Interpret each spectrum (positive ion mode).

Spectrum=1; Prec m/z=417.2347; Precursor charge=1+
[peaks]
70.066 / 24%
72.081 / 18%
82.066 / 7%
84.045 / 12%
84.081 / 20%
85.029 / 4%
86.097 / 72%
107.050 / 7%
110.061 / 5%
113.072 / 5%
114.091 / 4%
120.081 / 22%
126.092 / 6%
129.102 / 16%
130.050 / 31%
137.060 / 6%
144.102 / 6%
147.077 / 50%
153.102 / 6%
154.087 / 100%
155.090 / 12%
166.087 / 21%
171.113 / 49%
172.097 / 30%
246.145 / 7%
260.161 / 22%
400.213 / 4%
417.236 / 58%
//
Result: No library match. No confident formula. Small ions: 171.113 C8H15N2O2+, 154.087 C8H12NO2+, 147.077 C5H11N2O3+, 144.102 C7H14NO2+, 130.050 C5H8NO3+, 129.102 C6H13N2O+, 126.092 C7H12NO+, 120.081 C8H10N+, 110.061 C6H8NO+, 107.050 C7H7O+, 86.097 C5H12N+, 84.081 C5H10N+, 84.045 C4H6NO+, 82.066 C5H8N+, 72.081 C4H10N+, 70.066 C4H8N+. Possible markers: 120.081 (phenylalanine immonium), 86.097 (leucine or isoleucine immonium), 84.081 (lysine or pipecolate immonium). Retention 143 s.

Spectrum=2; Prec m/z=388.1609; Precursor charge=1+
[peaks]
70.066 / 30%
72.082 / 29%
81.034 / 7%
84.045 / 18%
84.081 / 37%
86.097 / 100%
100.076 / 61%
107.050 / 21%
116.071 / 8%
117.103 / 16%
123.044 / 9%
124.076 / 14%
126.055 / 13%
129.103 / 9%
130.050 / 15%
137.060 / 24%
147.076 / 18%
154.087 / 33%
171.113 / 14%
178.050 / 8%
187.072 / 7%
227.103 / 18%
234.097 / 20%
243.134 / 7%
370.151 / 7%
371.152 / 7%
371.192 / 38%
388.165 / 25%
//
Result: Best ion formula, uncertain: C17H26NO9+. This spectrum alone may not be enough to confirm it. Estimated probability 0.72. Retention 143 s.
Peaks: 388.165 precursor; 370.151 C17H24NO8+ (loss of H2O); 178.050 C9H8NO3+; 154.087 C8H12NO2+; 137.060 C8H9O2+; 123.044 C7H7O2+; 107.050 C7H7O+; 81.034 C5H5O+

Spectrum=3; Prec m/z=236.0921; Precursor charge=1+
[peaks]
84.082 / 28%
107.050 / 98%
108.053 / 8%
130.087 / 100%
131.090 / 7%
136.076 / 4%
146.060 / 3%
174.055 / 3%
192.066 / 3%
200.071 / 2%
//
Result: Ion formula C12H14NO4+; adduct and structure open. Estimated probability 0.98. Retention 143 s.
Peaks: 136.076 C8H10NO+; 107.050 C7H7O+; 84.082 C5H10N+

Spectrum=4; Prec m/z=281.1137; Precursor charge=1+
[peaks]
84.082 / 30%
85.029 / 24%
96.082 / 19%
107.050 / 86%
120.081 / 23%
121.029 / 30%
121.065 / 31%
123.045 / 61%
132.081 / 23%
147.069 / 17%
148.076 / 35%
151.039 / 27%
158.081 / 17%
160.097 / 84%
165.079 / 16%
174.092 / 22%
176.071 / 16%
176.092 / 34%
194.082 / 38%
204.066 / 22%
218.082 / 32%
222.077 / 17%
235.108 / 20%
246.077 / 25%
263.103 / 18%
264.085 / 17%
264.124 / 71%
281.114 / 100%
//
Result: Tentatively NC(=O)CC(NC(Cc1ccccc1)C(=O)O)C(=O)O or a related isomer (C13H16N2O5, [M+H]+). Likely class: Carboxylic acids and derivatives. Estimated probability 0.51. Retention 143 s.
Possible structures for C13H16N2O5 [M+H]+ (probability): NC(=O)CC(NC(Cc1ccccc1)C(=O)O)C(=O)O (0.29); other (0.71)
Peaks: 281.114 precursor; 263.103 C13H15N2O4+ (loss of H2O); 246.077 C13H12NO4+ (loss of H2O + NH3); 235.108 C12H15N2O3+ (loss of CH2O2); 222.077 C11H12NO4+ (loss of C2H5NO); 218.082 C12H12NO3+ (loss of CH5NO2); 204.066 C11H10NO3+ (loss of C2H7NO2); 194.082 C10H12NO3+ (loss of C3H5NO2); 176.092 C7H14NO4+; 176.071 C10H10NO2+; 174.092 C11H12NO+; 165.079 C9H11NO2+•; 160.097 C7H14NO3+; 158.081 C7H12NO3+; 151.039 C8H7O3+; 148.076 C9H10NO+; 147.069 C9H9NO+•; 132.081 C9H10N+; 123.045 C7H7O2+; 121.065 C8H9O+; 121.029 C7H5O2+; 120.081 C8H10N+; 107.050 C7H7O+; 96.082 C6H10N+; 85.029 C4H5O2+; 84.082 C5H10N+

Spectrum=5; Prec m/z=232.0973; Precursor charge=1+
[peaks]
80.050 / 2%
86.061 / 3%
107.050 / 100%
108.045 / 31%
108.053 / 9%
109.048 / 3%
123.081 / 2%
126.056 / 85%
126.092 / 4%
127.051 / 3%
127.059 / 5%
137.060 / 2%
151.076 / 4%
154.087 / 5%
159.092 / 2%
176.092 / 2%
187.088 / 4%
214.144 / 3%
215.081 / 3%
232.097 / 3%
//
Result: Ion C13H14NO3+, likely [M+H]+ of C13H13NO3; structure open. Estimated probability 0.82. Retention 144 s.
Peaks: 232.097 precursor; 126.056 C6H8NO2+; 108.045 C6H6NO+; 107.050 C7H7O+

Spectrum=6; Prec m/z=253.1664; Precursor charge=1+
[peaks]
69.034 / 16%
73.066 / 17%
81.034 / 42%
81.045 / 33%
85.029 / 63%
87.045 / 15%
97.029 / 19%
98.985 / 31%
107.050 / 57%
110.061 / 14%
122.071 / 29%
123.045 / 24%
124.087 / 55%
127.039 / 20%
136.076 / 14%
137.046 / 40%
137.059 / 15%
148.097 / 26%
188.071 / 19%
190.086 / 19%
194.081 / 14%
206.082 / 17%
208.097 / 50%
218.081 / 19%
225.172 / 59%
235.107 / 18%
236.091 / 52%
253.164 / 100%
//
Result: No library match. Ranked ion formulas (unconfirmed): C12H21N4O2+ (score 0.35, explains 58%). Losses from the precursor: CO to 225.172. Small ions: 137.046 C5H5N4O+, 136.076 C8H10NO+, 110.061 C6H8NO+, 81.045 C4H5N2+, 73.066 C4H9O+. Possible markers: 136.076 (tyrosine immonium). Retention 144 s.

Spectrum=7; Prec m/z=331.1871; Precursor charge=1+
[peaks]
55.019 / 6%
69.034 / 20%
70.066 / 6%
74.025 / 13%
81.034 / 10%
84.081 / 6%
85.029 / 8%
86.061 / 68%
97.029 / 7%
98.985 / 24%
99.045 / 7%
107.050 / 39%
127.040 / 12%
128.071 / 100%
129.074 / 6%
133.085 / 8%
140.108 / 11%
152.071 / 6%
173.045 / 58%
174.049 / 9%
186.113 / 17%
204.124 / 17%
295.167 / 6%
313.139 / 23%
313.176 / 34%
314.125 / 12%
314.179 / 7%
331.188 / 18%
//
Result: Best ion formula, uncertain: C15H27N2O6+. Estimated probability 0.65. Retention 144 s.
Peaks: 331.188 precursor; 295.167 C15H23N2O4+ (loss of 2 H2O); 204.124 C9H18NO4+; 186.113 C9H16NO3+; 173.045 C7H9O5+; 152.071 C8H10NO2+; 140.108 C8H14NO+; 128.071 C6H10NO2+; 127.040 C6H7O3+; 107.050 C7H7O+; 99.045 C5H7O2+; 97.029 C5H5O2+; 86.061 C4H8NO+; 85.029 C4H5O2+; 84.081 C5H10N+; 81.034 C5H5O+; 74.025 C2H4NO2+; 70.066 C4H8N+; 69.034 C4H5O+; 55.019 C3H3O+

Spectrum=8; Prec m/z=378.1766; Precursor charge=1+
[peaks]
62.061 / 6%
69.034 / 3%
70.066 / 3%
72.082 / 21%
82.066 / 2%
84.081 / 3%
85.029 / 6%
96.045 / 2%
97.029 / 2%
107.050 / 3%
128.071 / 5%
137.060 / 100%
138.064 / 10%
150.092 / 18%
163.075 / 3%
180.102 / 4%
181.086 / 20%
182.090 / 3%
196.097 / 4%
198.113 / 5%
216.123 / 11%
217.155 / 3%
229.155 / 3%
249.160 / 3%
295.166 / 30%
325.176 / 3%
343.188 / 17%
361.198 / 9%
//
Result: Best ion formula, uncertain: C16H28NO9+. Estimated probability 0.54. Retention 145 s.
Peaks: 216.123 C10H18NO4+; 198.113 C10H16NO3+; 196.097 C10H14NO3+; 181.086 C10H13O3+; 150.092 C9H12NO+; 137.060 C8H9O2+; 85.029 C4H5O2+

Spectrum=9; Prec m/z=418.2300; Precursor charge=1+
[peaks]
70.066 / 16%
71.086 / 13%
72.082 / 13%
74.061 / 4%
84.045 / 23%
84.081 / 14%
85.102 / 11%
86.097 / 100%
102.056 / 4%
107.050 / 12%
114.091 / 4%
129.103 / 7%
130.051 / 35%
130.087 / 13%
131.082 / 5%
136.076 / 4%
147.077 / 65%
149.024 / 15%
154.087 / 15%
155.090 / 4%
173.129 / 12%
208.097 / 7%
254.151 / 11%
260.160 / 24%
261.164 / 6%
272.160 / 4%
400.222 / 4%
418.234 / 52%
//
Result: Ion C17H32N5O7+, likely [M+H]+ of C17H31N5O7; structure open. Likely class: Polypeptides. Estimated probability 0.89. Retention 145 s.
Peaks: 418.234 precursor; 400.222 C17H30N5O6+ (loss of H2O); 254.151 C12H20N3O3+; 173.129 C8H17N2O2+; 154.087 C8H12NO2+; 149.024 C8H5O3+; 147.077 C5H11N2O3+; 131.082 C5H11N2O2+; 130.087 C6H12NO2+; 130.051 C5H8NO3+; 129.103 C6H13N2O+; 107.050 C7H7O+; 102.056 C4H8NO2+; 86.097 C5H12N+; 85.102 C6H13+; 84.081 C5H10N+; 84.045 C4H6NO+; 74.061 C3H8NO+; 72.082 C4H10N+; 71.086 C5H11+; 70.066 C4H8N+

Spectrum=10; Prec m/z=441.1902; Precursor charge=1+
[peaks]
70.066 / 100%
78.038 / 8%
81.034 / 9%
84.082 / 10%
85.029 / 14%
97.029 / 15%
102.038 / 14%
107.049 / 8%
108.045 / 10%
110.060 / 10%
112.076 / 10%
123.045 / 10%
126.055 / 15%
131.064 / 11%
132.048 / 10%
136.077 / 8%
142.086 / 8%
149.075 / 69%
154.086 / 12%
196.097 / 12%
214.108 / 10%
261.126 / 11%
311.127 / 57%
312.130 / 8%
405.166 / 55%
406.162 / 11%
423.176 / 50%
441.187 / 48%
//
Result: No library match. No confident formula. Small ions: 136.077 C8H10NO+, 126.055 C6H8NO2+, 123.045 C7H7O2+, 112.076 C6H10NO+, 108.045 C6H6NO+, 107.049 C7H7O+, 97.029 C5H5O2+, 85.029 C4H5O2+, 84.082 C5H10N+, 81.034 C5H5O+. Retention 146 s.

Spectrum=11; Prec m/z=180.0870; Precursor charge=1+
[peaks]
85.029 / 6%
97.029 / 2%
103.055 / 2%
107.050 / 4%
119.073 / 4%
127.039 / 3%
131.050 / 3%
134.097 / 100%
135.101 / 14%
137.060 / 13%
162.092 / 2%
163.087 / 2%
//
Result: Ion formula C6H14NO5+; adduct and structure open. This scan alone may not settle the call. Some main peaks are unassigned, so the spectrum may be mixed. Retention 146 s.

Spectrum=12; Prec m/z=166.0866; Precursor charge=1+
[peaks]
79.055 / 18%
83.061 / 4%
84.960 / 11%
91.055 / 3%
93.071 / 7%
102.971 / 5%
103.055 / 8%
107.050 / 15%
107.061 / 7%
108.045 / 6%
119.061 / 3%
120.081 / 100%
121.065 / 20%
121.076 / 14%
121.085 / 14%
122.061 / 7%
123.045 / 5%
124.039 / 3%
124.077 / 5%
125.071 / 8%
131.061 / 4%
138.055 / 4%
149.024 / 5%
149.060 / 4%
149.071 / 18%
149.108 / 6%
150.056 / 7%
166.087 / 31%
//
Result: Ion C9H12NO2+, likely [M+H]+ of C9H11NO2; structure open. Estimated probability 0.88. Retention 146 s.
Peaks: 166.087 precursor; 150.056 C8H8NO2+ (loss of CH4); 124.077 C7H10NO+ (loss of C2H2O); 123.045 C7H7O2+ (loss of C2H5N); 122.061 C7H8NO+ (loss of C2H4O); 121.065 C8H9O+ (loss of CH3NO); 120.081 C8H10N+ (loss of CH2O2); 108.045 C6H6NO+ (loss of C3H6O); 107.050 C7H7O+ (loss of C2H5NO); 103.055 C8H7+ (loss of CH5NO2); 93.071 C7H9+ (loss of C2H3NO2); 79.055 C6H7+ (loss of C3H5NO2)

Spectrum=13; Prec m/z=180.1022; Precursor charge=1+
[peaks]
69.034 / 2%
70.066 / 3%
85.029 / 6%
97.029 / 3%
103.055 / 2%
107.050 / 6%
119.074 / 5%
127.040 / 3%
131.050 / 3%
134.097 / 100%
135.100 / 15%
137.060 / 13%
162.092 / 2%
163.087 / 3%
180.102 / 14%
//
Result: Tentatively N-Methylphenylalanine, CNC(Cc1ccccc1)C(=O)O (C10H13NO2, [M+H]+). Likely class: Carboxylic acids and derivatives. Estimated probability 0.63. Retention 147 s.
Possible structures for C10H13NO2 [M+H]+ (probability): N-Methylphenylalanine, CNC(Cc1ccccc1)C(=O)O (0.63); other (0.37)
Peaks: 180.102 precursor; 137.060 C8H9O2+ (loss of C2H5N); 134.097 C9H12N+ (loss of CH2O2); 107.050 C7H7O+ (loss of C3H7NO); 85.029 C4H5O2+ (loss of C6H9N)

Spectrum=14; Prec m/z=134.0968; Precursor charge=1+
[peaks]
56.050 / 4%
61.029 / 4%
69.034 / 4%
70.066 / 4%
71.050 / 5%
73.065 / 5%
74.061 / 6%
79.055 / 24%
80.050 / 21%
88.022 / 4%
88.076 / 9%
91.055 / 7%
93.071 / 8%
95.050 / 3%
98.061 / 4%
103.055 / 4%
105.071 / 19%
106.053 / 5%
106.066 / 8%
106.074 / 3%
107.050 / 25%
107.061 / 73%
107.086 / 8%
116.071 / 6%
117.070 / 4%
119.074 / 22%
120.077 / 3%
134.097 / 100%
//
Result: Ion formula C9H12N+; adduct and structure open. Estimated probability 0.96. Retention 147 s.
Peaks: 134.097 precursor; 119.074 C8H9N+•; 117.070 C9H9+ (loss of NH3); 107.086 C8H11+ (loss of HCN); 106.066 C7H8N+ (loss of C2H4); 105.071 C8H9+ (loss of CH3N); 103.055 C8H7+ (loss of CH5N); 93.071 C7H9+ (loss of C2H3N); 91.055 C7H7+ (loss of C2H5N); 80.050 C5H6N+ (loss of C4H6); 79.055 C6H7+ (loss of C3H5N); 70.066 C4H8N+ (loss of C5H4); 56.050 C3H6N+ (loss of C6H6)

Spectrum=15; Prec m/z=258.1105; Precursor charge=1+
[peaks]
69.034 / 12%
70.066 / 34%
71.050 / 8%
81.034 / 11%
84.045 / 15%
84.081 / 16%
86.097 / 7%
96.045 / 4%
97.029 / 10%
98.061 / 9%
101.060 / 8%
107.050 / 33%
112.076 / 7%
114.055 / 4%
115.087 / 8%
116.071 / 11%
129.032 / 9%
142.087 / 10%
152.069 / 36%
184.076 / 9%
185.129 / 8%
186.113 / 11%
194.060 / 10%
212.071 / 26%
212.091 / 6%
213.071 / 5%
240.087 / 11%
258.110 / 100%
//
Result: Tentatively O=C(O)C1(NCc2ccccc2O)CCCC1 or a related isomer (C13H17NO3, [M+Na]+). Estimated probability 0.50. Retention 148 s.
Peaks: 258.110 precursor; 186.113 C9H16NO3+ (loss of C4HNa); 184.076 C12H10NO+ (loss of CH7NaO2); 152.069 C6H11NNaO2+; 142.087 C7H12NO2+; 129.032 C7H6NaO+; 116.071 C5H10NO2+; 114.055 C5H8NO2+; 112.076 C6H10NO+; 107.050 C7H7O+; 101.060 C5H9O2+; 98.061 C5H8NO+; 97.029 C5H5O2+; 96.045 C5H6NO+; 86.097 C5H12N+; 84.081 C5H10N+; 84.045 C4H6NO+; 81.034 C5H5O+; 71.050 C4H7O+; 70.066 C4H8N+; 69.034 C4H5O+

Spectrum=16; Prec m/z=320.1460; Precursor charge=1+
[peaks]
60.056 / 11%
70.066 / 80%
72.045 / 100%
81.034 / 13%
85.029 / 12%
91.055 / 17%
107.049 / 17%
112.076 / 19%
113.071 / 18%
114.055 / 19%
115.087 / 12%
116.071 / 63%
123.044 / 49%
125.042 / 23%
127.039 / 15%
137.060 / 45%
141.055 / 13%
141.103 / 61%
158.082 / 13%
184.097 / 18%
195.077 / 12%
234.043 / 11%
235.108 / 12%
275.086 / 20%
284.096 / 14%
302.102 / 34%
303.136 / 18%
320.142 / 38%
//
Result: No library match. Ranked ion formulas (unconfirmed): C12H22N3O7+ (score 0.72, explains 72%). The first would be C12H21N3O7 as [M+H]+. Assuming C12H22N3O7+: peaks explained: 195.077 C9H11N2O3+, 184.097 C9H14NO3+, 158.082 C7H12NO3+, 141.103 C7H13N2O+, 141.055 C7H9O3+, 137.060 C8H9O2+, 127.039 C6H7O3+, 123.044 C7H7O2+, 116.071 C5H10NO2+, 115.087 C5H11N2O+, 114.055 C5H8NO2+, 113.071 C5H9N2O+, 112.076 C6H10NO+, 107.049 C7H7O+, 91.055 C7H7+, 85.029 C4H5O2+, 81.034 C5H5O+, 72.045 C3H6NO+, 70.066 C4H8N+. Retention 148 s.

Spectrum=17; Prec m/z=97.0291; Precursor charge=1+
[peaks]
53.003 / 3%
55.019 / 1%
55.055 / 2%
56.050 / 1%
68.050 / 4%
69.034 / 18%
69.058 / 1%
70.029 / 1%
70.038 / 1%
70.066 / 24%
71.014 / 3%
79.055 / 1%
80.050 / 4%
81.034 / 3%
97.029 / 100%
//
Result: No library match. No confident formula. Losses from the precursor: CO to 69.034. Small ions: 81.034 C5H5O+, 71.014 C3H3O2+. Retention 149 s.

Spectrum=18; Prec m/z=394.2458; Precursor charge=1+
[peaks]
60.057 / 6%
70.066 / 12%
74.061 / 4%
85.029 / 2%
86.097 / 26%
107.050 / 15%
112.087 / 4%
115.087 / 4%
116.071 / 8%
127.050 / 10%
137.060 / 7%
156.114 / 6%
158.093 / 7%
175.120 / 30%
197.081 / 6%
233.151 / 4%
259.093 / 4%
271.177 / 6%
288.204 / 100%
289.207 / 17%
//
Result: Best ion formula, uncertain: C19H32N5O4+. Estimated probability 0.52. Retention 149 s.
Peaks: 288.204 C12H26N5O3+; 271.177 C12H23N4O3+; 197.081 C10H13O4+; 175.120 C6H15N4O2+; 158.093 C6H12N3O2+; 156.114 C7H14N3O+; 137.060 C8H9O2+; 127.050 C5H7N2O2+; 116.071 C5H10NO2+; 107.050 C7H7O+; 86.097 C5H12N+; 74.061 C3H8NO+; 70.066 C4H8N+

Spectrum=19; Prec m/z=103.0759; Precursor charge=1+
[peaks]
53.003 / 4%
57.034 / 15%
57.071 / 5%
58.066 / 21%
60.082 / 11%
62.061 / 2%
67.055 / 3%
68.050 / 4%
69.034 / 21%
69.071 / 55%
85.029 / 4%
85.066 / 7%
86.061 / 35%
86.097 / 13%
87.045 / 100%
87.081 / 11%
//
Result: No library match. No confident formula. Losses from the precursor: C2H6O to 57.034. Small ions: 87.081 C5H11O+, 87.045 C4H7O2+, 85.066 C5H9O+, 69.071 C5H9+. Retention 149 s.

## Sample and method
Source: Cyrtopodium glutiniferum
Instrument: Q Exactive Plus
Preparation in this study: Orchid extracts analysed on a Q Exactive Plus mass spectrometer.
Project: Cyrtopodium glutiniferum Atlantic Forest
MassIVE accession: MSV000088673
